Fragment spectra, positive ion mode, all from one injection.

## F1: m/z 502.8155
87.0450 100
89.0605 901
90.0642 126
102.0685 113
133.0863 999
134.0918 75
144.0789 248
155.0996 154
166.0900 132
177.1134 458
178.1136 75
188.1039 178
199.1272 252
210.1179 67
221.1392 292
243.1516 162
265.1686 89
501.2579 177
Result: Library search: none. Formula: undetermined. Low-mass fragments fit 133.0863 C6H13O3+, 89.0605 C4H9O2+, 87.0450 C4H7O2+. Often a marker: 133.0863 (polyethylene glycol unit), 89.0605 (polyethylene glycol unit); isomers are possible. It comes off at 3.6 min.

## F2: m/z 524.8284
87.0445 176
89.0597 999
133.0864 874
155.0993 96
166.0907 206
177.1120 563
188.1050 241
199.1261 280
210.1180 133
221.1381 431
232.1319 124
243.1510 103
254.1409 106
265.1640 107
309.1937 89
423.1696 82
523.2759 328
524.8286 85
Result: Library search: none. Formula: undetermined. Low-mass fragments fit 133.0864 C6H13O3+, 89.0597 C4H9O2+, 87.0445 C4H7O2+. Often a marker: 133.0864 (polyethylene glycol unit), 89.0597 (polyethylene glycol unit); isomers are possible. It comes off at 3.6 min.

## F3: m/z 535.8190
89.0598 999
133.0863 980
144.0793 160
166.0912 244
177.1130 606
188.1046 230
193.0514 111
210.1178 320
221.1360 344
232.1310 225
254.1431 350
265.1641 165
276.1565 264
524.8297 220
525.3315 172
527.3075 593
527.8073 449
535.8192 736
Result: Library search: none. Formula: undetermined. Low-mass fragments fit 133.0863 C6H13O3+, 89.0598 C4H9O2+. Often a marker: 133.0863 (polyethylene glycol unit), 89.0598 (polyethylene glycol unit); isomers are possible. It comes off at 3.6 min.

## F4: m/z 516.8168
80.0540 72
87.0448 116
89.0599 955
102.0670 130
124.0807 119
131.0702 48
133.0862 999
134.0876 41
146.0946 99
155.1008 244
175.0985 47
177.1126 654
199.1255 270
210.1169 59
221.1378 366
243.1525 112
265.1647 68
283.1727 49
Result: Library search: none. Formula: undetermined. Low-mass fragments fit 133.0862 C6H13O3+, 89.0599 C4H9O2+, 87.0448 C4H7O2+. Often a marker: 133.0862 (polyethylene glycol unit), 89.0599 (polyethylene glycol unit); isomers are possible. It comes off at 3.6 min.

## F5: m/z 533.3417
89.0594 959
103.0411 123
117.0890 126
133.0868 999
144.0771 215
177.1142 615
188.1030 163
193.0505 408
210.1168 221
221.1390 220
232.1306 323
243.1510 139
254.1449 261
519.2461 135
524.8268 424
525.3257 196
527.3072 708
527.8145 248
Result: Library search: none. Formula: undetermined. Low-mass fragments fit 133.0868 C6H13O3+, 89.0594 C4H9O2+. Often a marker: 133.0868 (polyethylene glycol unit), 89.0594 (polyethylene glycol unit); isomers are possible. It comes off at 3.7 min.

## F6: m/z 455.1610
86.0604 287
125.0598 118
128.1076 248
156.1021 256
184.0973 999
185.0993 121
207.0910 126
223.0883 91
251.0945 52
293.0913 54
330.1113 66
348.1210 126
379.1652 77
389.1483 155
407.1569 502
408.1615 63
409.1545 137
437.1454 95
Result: Ion formula probably C27H23N2O5+. This ion alone may not settle the call. It comes off at 3.7 min.
Assigned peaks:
  409.1545 C26H21N2O3+ loss of CH2O2
  389.1483 C23H21N2O4+ loss of C4H2O
  330.1113 C21H16NO3+ loss of C6H7NO2
  293.0913 C17H13N2O3+ loss of C10H10O2
  207.0910 C14H11N2+
  184.0973 C9H14NO3+
  125.0598 C7H9O2+
  86.0604 C4H8NO+

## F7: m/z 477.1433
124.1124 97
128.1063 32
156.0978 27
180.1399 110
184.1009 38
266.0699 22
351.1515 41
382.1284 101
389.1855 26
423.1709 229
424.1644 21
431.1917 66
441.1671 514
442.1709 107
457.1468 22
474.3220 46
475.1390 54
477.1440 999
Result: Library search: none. Formula: undetermined. Losses from the precursor: HCl to 441.1671. Low-mass fragments fit 124.1124 C8H14N+. It comes off at 3.7 min.

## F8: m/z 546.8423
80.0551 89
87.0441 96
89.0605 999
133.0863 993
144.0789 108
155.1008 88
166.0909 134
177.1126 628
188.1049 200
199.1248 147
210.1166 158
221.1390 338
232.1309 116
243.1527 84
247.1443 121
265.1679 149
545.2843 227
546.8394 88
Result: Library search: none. Formula: undetermined. Low-mass fragments fit 133.0863 C6H13O3+, 89.0605 C4H9O2+, 87.0441 C4H7O2+. Often a marker: 133.0863 (polyethylene glycol unit), 89.0605 (polyethylene glycol unit); isomers are possible. It comes off at 3.7 min.

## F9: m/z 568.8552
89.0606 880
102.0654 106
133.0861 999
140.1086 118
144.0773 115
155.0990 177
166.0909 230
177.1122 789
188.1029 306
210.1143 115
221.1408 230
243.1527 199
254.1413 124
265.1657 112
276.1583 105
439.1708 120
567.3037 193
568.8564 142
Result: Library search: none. Formula: undetermined. Low-mass fragments fit 133.0861 C6H13O3+. Often a marker: 133.0861 (polyethylene glycol unit); isomers are possible. It comes off at 3.7 min.

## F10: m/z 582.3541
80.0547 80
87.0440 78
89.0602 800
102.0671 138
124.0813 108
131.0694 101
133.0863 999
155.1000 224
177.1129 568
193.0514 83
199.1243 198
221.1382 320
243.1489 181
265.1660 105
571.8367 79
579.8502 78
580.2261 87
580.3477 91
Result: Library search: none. Formula: undetermined. Low-mass fragments fit 133.0863 C6H13O3+, 89.0602 C4H9O2+, 87.0440 C4H7O2+. Often a marker: 133.0863 (polyethylene glycol unit), 89.0602 (polyethylene glycol unit); isomers are possible. It comes off at 3.7 min.

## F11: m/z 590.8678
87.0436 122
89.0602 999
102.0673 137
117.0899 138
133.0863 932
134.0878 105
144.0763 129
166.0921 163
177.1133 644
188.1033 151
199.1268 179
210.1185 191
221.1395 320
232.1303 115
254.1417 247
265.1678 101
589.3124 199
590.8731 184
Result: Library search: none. Formula: undetermined. Low-mass fragments fit 144.0763 C5H10N3O2+, 133.0863 C6H13O3+, 89.0602 C4H9O2+, 87.0436 C4H7O2+. Often a marker: 133.0863 (polyethylene glycol unit), 89.0602 (polyethylene glycol unit); isomers are possible. It comes off at 3.8 min.

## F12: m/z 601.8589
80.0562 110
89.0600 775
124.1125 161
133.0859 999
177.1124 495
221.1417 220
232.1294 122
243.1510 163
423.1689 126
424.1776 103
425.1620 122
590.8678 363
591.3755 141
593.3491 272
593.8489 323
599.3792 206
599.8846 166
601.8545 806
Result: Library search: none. Formula: undetermined. Low-mass fragments fit 124.1125 C8H14N+, 89.0600 C4H9O2+. Often a marker: 89.0600 (polyethylene glycol unit); isomers are possible. It comes off at 3.8 min.

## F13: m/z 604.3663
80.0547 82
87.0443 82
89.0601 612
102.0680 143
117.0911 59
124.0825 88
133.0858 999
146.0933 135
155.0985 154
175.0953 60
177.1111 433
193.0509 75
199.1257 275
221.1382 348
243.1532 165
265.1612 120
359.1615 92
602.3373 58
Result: Ion formula probably C30H54NO11+. A better scan would help confirm this. It comes off at 3.8 min.
Assigned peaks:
  221.1382 C10H21O5+
  133.0858 C6H13O3+
  117.0911 C6H13O2+
  89.0601 C4H9O2+
  87.0443 C4H7O2+

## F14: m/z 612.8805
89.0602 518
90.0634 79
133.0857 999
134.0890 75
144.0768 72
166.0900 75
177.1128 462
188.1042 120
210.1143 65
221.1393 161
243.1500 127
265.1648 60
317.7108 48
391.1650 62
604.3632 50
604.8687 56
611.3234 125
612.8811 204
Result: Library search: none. Formula: undetermined. Low-mass fragments fit 144.0768 C5H10N3O2+, 89.0602 C4H9O2+. Often a marker: 89.0602 (polyethylene glycol unit); isomers are possible. It comes off at 3.8 min.

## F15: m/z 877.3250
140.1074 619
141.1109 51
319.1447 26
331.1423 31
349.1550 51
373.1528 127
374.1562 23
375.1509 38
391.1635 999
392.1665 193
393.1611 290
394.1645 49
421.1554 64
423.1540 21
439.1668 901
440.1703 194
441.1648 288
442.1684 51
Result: Ion formula probably C36H63Cl2N4O12S2+. It comes off at 3.8 min.
Assigned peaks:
  140.1074 C8H14NO+

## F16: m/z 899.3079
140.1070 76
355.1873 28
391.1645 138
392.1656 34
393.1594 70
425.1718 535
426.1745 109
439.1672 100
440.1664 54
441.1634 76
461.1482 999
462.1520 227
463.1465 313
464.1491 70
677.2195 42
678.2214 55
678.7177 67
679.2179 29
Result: C36H62Cl2N4NaO12S2+; most likely C18H31ClN2O6S as [2M+Na]+. No structure assigned. This ion alone may not settle the call. It comes off at 3.8 min.
Assigned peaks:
  140.1070 C8H14NO+

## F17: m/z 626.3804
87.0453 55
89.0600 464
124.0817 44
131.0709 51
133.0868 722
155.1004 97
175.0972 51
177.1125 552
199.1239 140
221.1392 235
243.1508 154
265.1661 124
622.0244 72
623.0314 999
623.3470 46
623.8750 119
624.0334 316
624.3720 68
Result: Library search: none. Formula: undetermined. Low-mass fragments fit 133.0868 C6H13O3+, 131.0709 C6H11O3+, 89.0600 C4H9O2+. Often a marker: 133.0868 (polyethylene glycol unit), 89.0600 (polyethylene glycol unit); isomers are possible. It comes off at 3.8 min.

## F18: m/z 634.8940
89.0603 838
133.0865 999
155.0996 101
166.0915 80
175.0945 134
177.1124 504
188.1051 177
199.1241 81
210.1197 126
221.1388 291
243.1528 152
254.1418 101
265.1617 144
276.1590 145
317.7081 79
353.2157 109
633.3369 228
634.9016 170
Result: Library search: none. Formula: undetermined. Low-mass fragments fit 133.0865 C6H13O3+, 89.0603 C4H9O2+. Often a marker: 133.0865 (polyethylene glycol unit), 89.0603 (polyethylene glycol unit); isomers are possible. It comes off at 3.8 min.

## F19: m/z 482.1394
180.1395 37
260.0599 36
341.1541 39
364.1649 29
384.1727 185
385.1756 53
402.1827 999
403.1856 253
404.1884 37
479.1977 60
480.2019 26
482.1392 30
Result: C21H25FN3O7S+; most likely C21H24FN3O7S as [M+H]+. No structure assigned. It comes off at 3.8 min.
Assigned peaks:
  482.1392 C21H25FN3O7S+ precursor
  402.1827 C21H25FN3O4+ loss of SO3
  384.1727 C21H23FN3O3+ loss of H2O4S
Chance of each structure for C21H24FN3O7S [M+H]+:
  COc1c(N2CC3CCCN(S(=O)(=O)O)C3C2)c(F)cc2c(=O)c(C(=O)O)cn(C3CC3)c12: 0.50
  COc1c(N2CC3CCCNC3C2)c(F)cc2c(=O)c(C(=O)OS(=O)(=O)O)cn(C3CC3)c12: 0.17
  none of these: 0.33

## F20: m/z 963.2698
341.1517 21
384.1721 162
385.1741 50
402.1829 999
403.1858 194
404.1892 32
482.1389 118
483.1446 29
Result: C42H49F2N6O14S2+; most likely C21H24FN3O7S as [2M+H]+. No structure assigned. This ion alone may not settle the call. It comes off at 3.8 min.

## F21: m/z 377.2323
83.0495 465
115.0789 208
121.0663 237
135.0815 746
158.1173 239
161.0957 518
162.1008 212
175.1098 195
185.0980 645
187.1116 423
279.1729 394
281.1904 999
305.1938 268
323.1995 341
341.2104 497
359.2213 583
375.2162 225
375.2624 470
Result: C22H33O5+; most likely C22H32O5 as [M+H]+. No structure assigned. It comes off at 3.8 min.

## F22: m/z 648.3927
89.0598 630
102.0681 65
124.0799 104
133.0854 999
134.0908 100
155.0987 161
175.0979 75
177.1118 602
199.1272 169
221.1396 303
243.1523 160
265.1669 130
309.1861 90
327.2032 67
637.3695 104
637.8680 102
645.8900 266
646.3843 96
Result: Ion formula probably C32H58NO12+. A better scan would help confirm this. It comes off at 3.8 min.
Assigned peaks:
  327.2032 C14H31O8+
  309.1861 C21H25O2+
  265.1669 C15H23NO3+•
  221.1396 C10H21O5+
  177.1118 C8H17O4+
  133.0854 C6H13O3+
  89.0598 C4H9O2+

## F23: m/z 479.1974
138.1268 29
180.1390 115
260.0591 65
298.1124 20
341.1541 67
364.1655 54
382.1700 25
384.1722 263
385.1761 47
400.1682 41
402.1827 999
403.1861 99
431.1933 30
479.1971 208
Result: C21H36ClN2O6S+; most likely C21H35ClN2O6S as [M+H]+. No structure assigned. A better scan would help confirm this. It comes off at 3.9 min.
Assigned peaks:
  479.1971 C21H36ClN2O6S+ precursor
  260.0591 C10H14NO5S+
  180.1390 C11H18NO+

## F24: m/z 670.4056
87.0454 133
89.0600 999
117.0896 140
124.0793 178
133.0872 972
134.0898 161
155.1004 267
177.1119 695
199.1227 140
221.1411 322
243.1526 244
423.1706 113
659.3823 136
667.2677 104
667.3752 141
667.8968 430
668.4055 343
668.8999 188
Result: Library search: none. Formula: undetermined. Low-mass fragments fit 89.0600 C4H9O2+. Often a marker: 89.0600 (polyethylene glycol unit); isomers are possible. It comes off at 3.9 min.

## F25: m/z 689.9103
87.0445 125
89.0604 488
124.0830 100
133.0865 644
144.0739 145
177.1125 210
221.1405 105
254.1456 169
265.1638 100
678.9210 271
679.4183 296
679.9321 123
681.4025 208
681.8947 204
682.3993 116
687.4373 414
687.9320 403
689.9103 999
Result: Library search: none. Formula: undetermined. Low-mass fragments fit 133.0865 C6H13O3+, 89.0604 C4H9O2+, 87.0445 C4H7O2+. Often a marker: 133.0865 (polyethylene glycol unit), 89.0604 (polyethylene glycol unit); isomers are possible. It comes off at 3.9 min.

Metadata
Source: Homo sapiens
Acquired on: maXis
Study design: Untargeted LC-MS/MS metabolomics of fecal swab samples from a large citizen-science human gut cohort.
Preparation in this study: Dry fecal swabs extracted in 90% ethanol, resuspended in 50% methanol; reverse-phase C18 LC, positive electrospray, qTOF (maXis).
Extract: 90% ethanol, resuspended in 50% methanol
Material: feces
Project: AmericanGut3K dataset
